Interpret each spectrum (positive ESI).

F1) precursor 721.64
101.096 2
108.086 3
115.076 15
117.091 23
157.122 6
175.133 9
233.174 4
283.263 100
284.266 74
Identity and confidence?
Low-mass fragments fit 157.122 C9H17O2+, 117.091 C6H13O2+, 115.076 C6H11O2+. Formula: undetermined. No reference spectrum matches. RT 9.0 min.

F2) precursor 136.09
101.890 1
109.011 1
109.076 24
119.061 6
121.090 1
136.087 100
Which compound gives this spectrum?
Formula: undetermined. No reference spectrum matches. RT 9.1 min.

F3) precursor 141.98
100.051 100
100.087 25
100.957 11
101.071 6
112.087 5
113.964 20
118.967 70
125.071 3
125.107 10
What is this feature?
Formula: undetermined. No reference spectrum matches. RT 9.1 min.

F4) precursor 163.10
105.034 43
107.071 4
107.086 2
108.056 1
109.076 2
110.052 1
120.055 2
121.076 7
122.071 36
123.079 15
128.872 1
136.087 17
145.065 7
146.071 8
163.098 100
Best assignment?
Formula: undetermined. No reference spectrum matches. RT 9.1 min.

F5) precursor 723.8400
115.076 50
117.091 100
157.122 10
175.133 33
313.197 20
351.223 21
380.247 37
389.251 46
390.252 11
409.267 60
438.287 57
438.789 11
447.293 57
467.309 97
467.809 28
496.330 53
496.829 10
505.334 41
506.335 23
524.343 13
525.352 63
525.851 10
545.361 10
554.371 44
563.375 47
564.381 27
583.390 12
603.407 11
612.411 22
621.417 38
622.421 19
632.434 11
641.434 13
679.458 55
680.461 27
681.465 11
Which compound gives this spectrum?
Low-mass fragments fit 157.122 C9H17O2+, 117.091 C6H13O2+, 115.076 C6H11O2+. Formula: undetermined. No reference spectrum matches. RT 9.2 min.

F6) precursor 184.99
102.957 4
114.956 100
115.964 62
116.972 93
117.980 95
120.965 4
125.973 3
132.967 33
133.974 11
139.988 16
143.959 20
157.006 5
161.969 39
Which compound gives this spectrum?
Reads as inorganic or metal-containing ion. RT 9.2 min.

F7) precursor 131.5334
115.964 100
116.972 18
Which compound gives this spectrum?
Reads as inorganic or metal-containing ion. RT 9.2 min.

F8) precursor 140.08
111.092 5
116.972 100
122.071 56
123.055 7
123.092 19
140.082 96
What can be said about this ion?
Low-mass fragments fit 123.055 C6H7N2O+, 122.071 C6H8N3+. Formula: undetermined. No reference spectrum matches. RT 9.2 min.

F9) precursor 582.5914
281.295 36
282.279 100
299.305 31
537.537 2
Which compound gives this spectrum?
Formula: undetermined. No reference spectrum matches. RT 9.3 min.

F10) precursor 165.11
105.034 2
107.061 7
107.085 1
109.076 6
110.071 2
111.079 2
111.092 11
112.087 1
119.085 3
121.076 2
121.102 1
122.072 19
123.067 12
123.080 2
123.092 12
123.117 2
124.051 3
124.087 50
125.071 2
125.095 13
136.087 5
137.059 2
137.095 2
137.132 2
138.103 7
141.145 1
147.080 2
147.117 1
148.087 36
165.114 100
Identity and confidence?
Low-mass fragments fit 111.092 C6H11N2+. Formula: undetermined. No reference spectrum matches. RT 9.3 min.

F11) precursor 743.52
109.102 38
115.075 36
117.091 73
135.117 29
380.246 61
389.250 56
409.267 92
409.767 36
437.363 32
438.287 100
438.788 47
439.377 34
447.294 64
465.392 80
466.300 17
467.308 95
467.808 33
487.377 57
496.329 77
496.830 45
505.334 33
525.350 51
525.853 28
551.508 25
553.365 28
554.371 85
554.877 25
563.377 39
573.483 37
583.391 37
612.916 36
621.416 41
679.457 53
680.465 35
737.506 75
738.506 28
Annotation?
Low-mass fragments fit 135.117 C10H15+, 117.091 C6H13O2+, 115.075 C6H11O2+, 109.102 C8H13+. Formula: undetermined. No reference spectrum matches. RT 9.3 min.

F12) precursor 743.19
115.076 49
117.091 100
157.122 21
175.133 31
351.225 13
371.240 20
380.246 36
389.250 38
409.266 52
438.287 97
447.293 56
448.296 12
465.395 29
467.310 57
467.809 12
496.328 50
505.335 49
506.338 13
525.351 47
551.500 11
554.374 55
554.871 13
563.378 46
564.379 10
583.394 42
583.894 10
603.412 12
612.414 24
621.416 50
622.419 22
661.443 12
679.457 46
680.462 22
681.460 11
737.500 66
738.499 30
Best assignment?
Low-mass fragments fit 157.122 C9H17O2+, 117.091 C6H13O2+, 115.076 C6H11O2+. Formula: undetermined. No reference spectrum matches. RT 9.3 min.

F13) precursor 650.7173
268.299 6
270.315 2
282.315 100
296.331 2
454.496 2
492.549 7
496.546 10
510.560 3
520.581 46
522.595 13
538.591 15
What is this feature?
Formula: undetermined. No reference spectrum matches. RT 9.3 min.

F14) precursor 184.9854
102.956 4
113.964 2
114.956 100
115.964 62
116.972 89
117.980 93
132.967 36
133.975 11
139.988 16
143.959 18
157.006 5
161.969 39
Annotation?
Reads as inorganic or metal-containing ion. RT 9.4 min.

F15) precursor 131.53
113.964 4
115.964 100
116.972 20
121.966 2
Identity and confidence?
Reads as inorganic or metal-containing ion. RT 9.4 min.

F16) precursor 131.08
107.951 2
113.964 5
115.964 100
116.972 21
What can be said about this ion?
Reads as inorganic or metal-containing ion. RT 9.4 min.

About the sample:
The study covers: Homo sapiens, Felis catus
Acquired on: qExactive
Study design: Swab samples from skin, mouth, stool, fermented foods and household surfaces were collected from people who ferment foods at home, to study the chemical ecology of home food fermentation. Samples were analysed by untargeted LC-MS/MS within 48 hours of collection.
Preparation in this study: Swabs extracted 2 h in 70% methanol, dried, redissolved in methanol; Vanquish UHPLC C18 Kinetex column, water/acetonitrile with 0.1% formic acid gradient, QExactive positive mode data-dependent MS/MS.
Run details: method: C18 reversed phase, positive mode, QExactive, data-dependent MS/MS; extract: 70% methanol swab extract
Data set: Fermentation Festival Samples GNPS
